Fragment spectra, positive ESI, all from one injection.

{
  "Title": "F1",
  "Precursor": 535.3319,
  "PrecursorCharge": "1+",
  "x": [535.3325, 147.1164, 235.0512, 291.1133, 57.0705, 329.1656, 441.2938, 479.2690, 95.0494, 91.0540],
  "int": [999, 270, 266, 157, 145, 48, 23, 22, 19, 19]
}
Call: Tentative composition C34H48O3P+. Likely class: Benzene and substituted derivatives. (p = 0.53). Observed at 9.9 min.
Annotated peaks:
  m/z 57.0705 C4H9+
  m/z 91.0540 C7H7+
  m/z 147.1164 C11H15+
  m/z 235.0512 C12H12O3P+
  m/z 535.3325 precursor
Chance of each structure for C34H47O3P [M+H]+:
  bis(2,4-ditert-butylphenyl) phenyl phosphite, CC(C)(C)c1ccc(OP(Oc2ccccc2)Oc2ccc(C(C)(C)C)cc2C(C)(C)C)c(C(C)(C)C)c1 (19%)
  not listed (81%)

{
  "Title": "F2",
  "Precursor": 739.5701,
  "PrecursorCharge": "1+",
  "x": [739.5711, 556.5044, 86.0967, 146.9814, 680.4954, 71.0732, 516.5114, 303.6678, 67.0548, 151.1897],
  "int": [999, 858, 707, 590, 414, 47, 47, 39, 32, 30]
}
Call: Ion formula C40H81N2NaO6P+; adduct and structure open. Likely class: Sphingolipids. (p = 0.98). Observed at 11.5 min.
Annotated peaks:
  m/z 86.0967 C5H12N+
  m/z 146.9814 C2H5NaO4P+
  m/z 516.5114 C33H67NNaO+
  m/z 739.5711 precursor

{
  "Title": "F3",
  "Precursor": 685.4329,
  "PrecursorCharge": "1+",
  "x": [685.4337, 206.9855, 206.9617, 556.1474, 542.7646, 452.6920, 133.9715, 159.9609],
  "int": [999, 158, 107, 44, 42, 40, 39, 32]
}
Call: Ion formula C42H63NaO4P+; adduct and structure open. Another ion of the same compound would help confirm this. Observed at 11.6 min.

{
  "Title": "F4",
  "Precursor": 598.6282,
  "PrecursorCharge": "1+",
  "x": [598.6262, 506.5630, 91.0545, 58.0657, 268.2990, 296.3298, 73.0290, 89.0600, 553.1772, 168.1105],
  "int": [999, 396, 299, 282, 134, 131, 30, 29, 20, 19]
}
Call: By mass alone: 91.0545 C7H7+, 89.0600 C4H9O2+, 73.0290 C3H5O2+, 58.0657 C3H8N+. No formula scored well. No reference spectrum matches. Observed at 11.6 min.

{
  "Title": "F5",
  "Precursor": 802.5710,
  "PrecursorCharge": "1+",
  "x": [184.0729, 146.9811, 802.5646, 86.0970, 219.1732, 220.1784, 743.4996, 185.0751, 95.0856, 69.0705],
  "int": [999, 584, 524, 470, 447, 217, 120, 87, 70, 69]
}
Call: Mass differences fit C3H9N to 743.4996. By mass alone: 95.0856 C7H11+, 86.0970 C5H12N+, 69.0705 C5H9+. No formula scored well. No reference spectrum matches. Observed at 11.9 min.

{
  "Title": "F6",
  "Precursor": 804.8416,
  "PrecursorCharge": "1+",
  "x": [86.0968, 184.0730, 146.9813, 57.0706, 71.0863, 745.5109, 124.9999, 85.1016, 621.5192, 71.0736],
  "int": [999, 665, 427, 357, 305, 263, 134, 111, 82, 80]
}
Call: By mass alone: 86.0968 C5H12N+, 85.1016 C6H13+, 71.0863 C5H11+, 57.0706 C4H9+. No formula scored well. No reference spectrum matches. Observed at 12.7 min.

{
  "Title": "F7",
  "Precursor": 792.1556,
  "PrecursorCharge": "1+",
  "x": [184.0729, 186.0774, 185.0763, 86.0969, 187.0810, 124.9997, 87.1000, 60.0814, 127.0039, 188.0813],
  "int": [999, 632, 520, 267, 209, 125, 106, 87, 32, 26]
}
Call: By mass alone: 86.0969 C5H12N+, 60.0814 C3H10N+. No formula scored well. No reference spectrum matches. Observed at 13.0 min.

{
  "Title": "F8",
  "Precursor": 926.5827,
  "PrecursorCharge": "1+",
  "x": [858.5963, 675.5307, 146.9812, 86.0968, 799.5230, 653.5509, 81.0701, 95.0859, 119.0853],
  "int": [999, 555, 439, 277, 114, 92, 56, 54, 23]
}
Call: By mass alone: 95.0859 C7H11+, 86.0968 C5H12N+, 81.0701 C6H9+. No formula scored well. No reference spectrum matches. Observed at 13.2 min.

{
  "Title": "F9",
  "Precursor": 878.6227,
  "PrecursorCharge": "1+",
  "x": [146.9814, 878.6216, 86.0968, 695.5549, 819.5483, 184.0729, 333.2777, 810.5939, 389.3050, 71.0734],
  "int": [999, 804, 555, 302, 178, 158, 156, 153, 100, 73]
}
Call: By mass alone: 86.0968 C5H12N+. No formula scored well. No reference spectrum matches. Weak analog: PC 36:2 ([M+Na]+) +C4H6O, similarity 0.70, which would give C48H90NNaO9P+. Observed at 13.5 min.

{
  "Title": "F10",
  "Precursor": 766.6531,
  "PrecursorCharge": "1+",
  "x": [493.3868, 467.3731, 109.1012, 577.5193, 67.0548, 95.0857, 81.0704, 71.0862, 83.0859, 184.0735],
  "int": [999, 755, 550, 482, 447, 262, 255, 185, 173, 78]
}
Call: Ion formula C46H88NO7+; adduct and structure open. Likely class: Glycerolipids. (p = 1.00). Observed at 14.1 min.
Annotated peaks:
  m/z 67.0548 C5H7+
  m/z 71.0862 C5H11+
  m/z 81.0704 C6H9+
  m/z 83.0859 C6H11+
  m/z 95.0857 C7H11+
  m/z 109.1012 C8H13+
  m/z 467.3731 C28H51O5+
  m/z 577.5193 C37H69O4+

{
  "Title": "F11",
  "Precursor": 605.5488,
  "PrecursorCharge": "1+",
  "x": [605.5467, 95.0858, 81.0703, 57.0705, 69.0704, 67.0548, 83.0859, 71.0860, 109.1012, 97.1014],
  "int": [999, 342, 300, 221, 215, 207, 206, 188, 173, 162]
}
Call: Tentative formulas, best first: C39H73O4+, score 0.83. Assuming C39H73O4+: fragments: 109.1012 C8H13+, 97.1014 C7H13+, 95.0858 C7H11+, 83.0859 C6H11+, 81.0703 C6H9+, 71.0860 C5H11+, 69.0704 C5H9+, 67.0548 C5H7+, 57.0705 C4H9+. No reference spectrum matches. Observed at 14.3 min.

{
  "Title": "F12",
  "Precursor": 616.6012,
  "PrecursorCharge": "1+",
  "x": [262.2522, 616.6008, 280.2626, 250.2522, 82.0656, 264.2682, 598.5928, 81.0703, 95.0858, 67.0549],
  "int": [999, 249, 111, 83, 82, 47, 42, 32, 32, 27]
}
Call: A weak lead: Cer 41:2;O2, C41H79NO3, [M+H-H2O]+. (p = 0.57). Observed at 14.3 min.
Annotated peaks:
  m/z 82.0656 C5H8N+
  m/z 250.2522 C17H32N+
  m/z 262.2522 C18H32N+
  m/z 264.2682 C18H34N+
  m/z 280.2626 C18H34NO+
  m/z 598.5928 C41H76NO+
  m/z 616.6008 precursor

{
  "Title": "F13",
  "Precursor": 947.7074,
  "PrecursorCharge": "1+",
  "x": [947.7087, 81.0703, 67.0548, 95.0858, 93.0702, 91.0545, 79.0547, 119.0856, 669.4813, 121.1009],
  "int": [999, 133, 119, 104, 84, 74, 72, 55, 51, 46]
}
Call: Tentative composition C61H96NaO6+. (p = 0.54). Observed at 14.9 min.
Annotated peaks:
  m/z 67.0548 C5H7+
  m/z 79.0547 C6H7+
  m/z 81.0703 C6H9+
  m/z 91.0545 C7H7+
  m/z 93.0702 C7H9+
  m/z 95.0858 C7H11+
  m/z 119.0856 C9H11+
  m/z 121.1009 C9H13+
  m/z 947.7087 precursor

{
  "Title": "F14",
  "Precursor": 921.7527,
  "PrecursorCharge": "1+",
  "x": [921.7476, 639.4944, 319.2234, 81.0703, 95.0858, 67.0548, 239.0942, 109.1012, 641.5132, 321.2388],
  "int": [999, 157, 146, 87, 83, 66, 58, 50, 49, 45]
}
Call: Tentative composition C57H102NaO7+. Observed at 15.0 min.
Annotated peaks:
  m/z 67.0548 C5H7+
  m/z 81.0703 C6H9+
  m/z 95.0858 C7H11+
  m/z 109.1012 C8H13+
  m/z 319.2234 C18H32NaO3+
  m/z 639.4944 C39H68NaO5+
  m/z 921.7476 precursor

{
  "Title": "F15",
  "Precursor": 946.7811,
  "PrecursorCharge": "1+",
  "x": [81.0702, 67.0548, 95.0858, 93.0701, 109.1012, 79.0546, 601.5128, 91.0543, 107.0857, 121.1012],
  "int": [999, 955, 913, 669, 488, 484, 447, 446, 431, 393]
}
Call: By mass alone: 121.1012 C9H13+, 109.1012 C8H13+, 107.0857 C8H11+, 95.0858 C7H11+, 93.0701 C7H9+, 91.0543 C7H7+, 81.0702 C6H9+, 79.0546 C6H7+, 67.0548 C5H7+. No formula scored well. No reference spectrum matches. Observed at 15.1 min.

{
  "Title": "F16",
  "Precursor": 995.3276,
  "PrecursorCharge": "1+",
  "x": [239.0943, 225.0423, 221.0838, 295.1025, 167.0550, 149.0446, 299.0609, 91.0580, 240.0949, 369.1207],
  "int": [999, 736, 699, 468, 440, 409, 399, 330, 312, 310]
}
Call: No formula scored well. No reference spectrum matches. Observed at 15.2 min.

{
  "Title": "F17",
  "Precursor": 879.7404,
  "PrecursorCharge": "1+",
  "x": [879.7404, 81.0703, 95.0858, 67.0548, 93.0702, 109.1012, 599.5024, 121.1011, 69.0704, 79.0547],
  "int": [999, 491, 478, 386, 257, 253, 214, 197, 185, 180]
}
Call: Ion C55H100NaO6+, likely [M+Na]+ of C55H100O6; structure open. Likely class: Glycerolipids. (p = 0.88). Observed at 15.5 min.
Annotated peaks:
  m/z 67.0548 C5H7+
  m/z 69.0704 C5H9+
  m/z 79.0547 C6H7+
  m/z 81.0703 C6H9+
  m/z 93.0702 C7H9+
  m/z 95.0858 C7H11+
  m/z 109.1012 C8H13+
  m/z 121.1011 C9H13+
  m/z 879.7404 precursor

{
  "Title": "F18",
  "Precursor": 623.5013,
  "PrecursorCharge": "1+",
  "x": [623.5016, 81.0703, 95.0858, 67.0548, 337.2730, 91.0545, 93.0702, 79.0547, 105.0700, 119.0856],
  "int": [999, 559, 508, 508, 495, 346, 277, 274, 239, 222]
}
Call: Tentative composition C41H67O4+. Observed at 15.7 min.
Annotated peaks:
  m/z 67.0548 C5H7+
  m/z 79.0547 C6H7+
  m/z 81.0703 C6H9+
  m/z 91.0545 C7H7+
  m/z 93.0702 C7H9+
  m/z 95.0858 C7H11+
  m/z 105.0700 C8H9+
  m/z 119.0856 C9H11+
  m/z 337.2730 C21H37O3+
  m/z 623.5016 precursor

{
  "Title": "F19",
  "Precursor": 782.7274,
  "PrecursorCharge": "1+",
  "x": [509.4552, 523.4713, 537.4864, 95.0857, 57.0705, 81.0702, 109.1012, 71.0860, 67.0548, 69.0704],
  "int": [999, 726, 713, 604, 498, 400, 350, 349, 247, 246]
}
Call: By mass alone: 109.1012 C8H13+, 95.0857 C7H11+, 81.0702 C6H9+, 71.0860 C5H11+, 69.0704 C5H9+, 67.0548 C5H7+, 57.0705 C4H9+. No formula scored well. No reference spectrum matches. Observed at 15.9 min.

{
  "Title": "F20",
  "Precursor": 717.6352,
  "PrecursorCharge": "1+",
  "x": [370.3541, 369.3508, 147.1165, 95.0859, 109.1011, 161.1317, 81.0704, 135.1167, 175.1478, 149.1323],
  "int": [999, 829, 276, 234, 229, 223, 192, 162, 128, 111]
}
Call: Tentative composition C49H82NO2+. The selected precursor is its M+1 isotope peak. (p = 0.80). Observed at 16.0 min.

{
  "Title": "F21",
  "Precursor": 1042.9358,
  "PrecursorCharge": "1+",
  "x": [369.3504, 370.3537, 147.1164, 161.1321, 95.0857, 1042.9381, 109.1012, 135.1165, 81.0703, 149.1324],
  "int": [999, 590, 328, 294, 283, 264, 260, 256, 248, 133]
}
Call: By mass alone: 161.1321 C12H17+, 149.1324 C11H17+, 147.1164 C11H15+, 135.1165 C10H15+, 109.1012 C8H13+, 95.0857 C7H11+, 81.0703 C6H9+. No formula scored well. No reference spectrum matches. Observed at 16.0 min.

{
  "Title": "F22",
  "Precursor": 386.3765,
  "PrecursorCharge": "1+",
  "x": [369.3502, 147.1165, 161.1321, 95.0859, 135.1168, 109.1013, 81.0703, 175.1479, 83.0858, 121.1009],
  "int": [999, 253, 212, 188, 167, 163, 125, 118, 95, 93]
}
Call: Ion formula C27H48N+; adduct and structure open. Likely class: Steroids and steroid derivatives. (p = 1.00). Observed at 16.3 min.
Annotated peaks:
  m/z 81.0703 C6H9+
  m/z 83.0858 C6H11+
  m/z 95.0859 C7H11+
  m/z 109.1013 C8H13+
  m/z 121.1009 C9H13+
  m/z 135.1168 C10H15+
  m/z 147.1165 C11H15+
  m/z 161.1321 C12H17+
  m/z 175.1479 C13H19+

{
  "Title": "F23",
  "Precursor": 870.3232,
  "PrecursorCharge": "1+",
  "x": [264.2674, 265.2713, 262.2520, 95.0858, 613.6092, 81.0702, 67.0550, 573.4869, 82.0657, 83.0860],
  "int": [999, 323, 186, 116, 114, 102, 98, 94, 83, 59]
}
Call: By mass alone: 95.0858 C7H11+, 83.0860 C6H11+, 82.0657 C5H8N+, 81.0702 C6H9+. No formula scored well. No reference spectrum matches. Observed at 16.4 min.

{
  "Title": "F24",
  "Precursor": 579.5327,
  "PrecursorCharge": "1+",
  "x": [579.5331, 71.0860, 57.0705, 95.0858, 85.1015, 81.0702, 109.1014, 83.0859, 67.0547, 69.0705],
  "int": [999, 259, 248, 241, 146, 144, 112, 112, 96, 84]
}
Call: Ion C37H71O4+, likely [M+H-H2O]+ of C37H72O5; structure open. Likely class: Glycerolipids. (p = 0.86). Observed at 17.1 min.
Annotated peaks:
  m/z 57.0705 C4H9+
  m/z 67.0547 C5H7+
  m/z 69.0705 C5H9+
  m/z 71.0860 C5H11+
  m/z 81.0702 C6H9+
  m/z 83.0859 C6H11+
  m/z 85.1015 C6H13+
  m/z 95.0858 C7H11+
  m/z 109.1014 C8H13+
  m/z 579.5331 precursor

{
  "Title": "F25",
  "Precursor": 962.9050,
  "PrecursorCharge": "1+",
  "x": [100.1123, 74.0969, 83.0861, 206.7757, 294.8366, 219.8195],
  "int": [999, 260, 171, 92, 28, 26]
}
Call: By mass alone: 100.1123 C6H14N+, 83.0861 C6H11+, 74.0969 C4H12N+. No formula scored well. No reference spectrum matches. Observed at 17.1 min.

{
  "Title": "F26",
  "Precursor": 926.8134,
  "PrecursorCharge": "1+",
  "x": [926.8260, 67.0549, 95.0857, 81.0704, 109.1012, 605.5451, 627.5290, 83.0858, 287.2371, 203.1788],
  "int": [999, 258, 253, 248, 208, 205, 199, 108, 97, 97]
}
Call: Ion C59H108NO6+, likely [M+NH4]+ of C59H104O6; structure open. Likely class: Glycerolipids. A better scan would help confirm this. (p = 0.93). Observed at 17.2 min.
Annotated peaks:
  m/z 67.0549 C5H7+
  m/z 81.0704 C6H9+
  m/z 83.0858 C6H11+
  m/z 95.0857 C7H11+
  m/z 109.1012 C8H13+
  m/z 203.1788 C15H23+
  m/z 287.2371 C20H31O+
  m/z 926.8260 precursor

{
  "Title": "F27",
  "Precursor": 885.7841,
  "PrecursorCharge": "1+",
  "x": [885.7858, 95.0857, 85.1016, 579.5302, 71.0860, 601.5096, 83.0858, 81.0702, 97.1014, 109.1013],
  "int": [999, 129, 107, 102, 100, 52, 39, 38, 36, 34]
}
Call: Ion C55H106NaO6+, likely [M+Na]+ of C55H106O6; structure open. Likely class: Glycerolipids. (p = 0.90). Observed at 17.2 min.
Annotated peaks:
  m/z 71.0860 C5H11+
  m/z 81.0702 C6H9+
  m/z 83.0858 C6H11+
  m/z 85.1016 C6H13+
  m/z 95.0857 C7H11+
  m/z 97.1014 C7H13+
  m/z 109.1013 C8H13+
  m/z 885.7858 precursor

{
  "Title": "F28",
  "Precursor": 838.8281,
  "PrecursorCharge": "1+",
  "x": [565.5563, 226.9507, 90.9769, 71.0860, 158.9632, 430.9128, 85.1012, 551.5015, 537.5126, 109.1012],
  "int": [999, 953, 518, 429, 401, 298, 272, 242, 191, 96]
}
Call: By mass alone: 109.1012 C8H13+, 85.1012 C6H13+, 71.0860 C5H11+. No formula scored well. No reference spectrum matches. Observed at 17.2 min.

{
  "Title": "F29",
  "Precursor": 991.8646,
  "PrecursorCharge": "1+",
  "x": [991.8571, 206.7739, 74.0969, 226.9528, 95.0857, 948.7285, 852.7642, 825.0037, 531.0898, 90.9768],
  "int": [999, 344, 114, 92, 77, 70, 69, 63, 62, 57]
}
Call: By mass alone: 95.0857 C7H11+, 74.0969 C4H12N+. No formula scored well. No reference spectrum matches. Observed at 17.3 min.

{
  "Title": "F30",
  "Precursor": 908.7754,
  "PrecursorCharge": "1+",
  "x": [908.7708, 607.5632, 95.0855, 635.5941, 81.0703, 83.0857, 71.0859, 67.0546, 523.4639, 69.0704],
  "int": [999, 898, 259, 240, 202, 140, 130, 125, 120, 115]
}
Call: By mass alone: 95.0855 C7H11+, 83.0857 C6H11+, 81.0703 C6H9+, 71.0859 C5H11+, 69.0704 C5H9+, 67.0546 C5H7+. No formula scored well. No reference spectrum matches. Observed at 17.5 min.

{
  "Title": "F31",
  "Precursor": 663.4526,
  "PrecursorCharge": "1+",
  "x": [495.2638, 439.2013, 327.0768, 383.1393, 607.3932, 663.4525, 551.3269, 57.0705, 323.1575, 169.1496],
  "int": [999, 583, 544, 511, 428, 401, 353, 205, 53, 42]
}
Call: Mass differences fit C4H8 to 607.3932. By mass alone: 57.0705 C4H9+. No formula scored well. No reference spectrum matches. Observed at 18.3 min.

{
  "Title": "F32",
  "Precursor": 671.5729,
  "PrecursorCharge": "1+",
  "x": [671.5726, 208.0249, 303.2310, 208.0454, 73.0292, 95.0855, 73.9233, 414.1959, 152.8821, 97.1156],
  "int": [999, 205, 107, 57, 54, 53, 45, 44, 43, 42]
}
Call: Tentative composition C45H76NaO2+. A better scan would help confirm this. Observed at 18.4 min.

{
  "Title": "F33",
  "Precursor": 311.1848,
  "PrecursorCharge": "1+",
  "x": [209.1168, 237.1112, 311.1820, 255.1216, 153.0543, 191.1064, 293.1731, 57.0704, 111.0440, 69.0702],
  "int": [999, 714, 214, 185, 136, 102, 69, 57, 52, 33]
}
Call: Ion C17H27O5+, likely [M+H]+ of C17H26O5; structure open. (p = 0.83). Observed at 18.5 min.
Annotated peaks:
  m/z 57.0704 C4H9+
  m/z 111.0440 C6H7O2+
  m/z 153.0543 C8H9O3+
  m/z 191.1064 C12H15O2+
  m/z 209.1168 C12H17O3+
  m/z 311.1820 precursor

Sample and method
Species: Homo sapiens
MS platform: Q-Exactive HF
Time: before training
Treatment: before mindfulness training (control)
Project: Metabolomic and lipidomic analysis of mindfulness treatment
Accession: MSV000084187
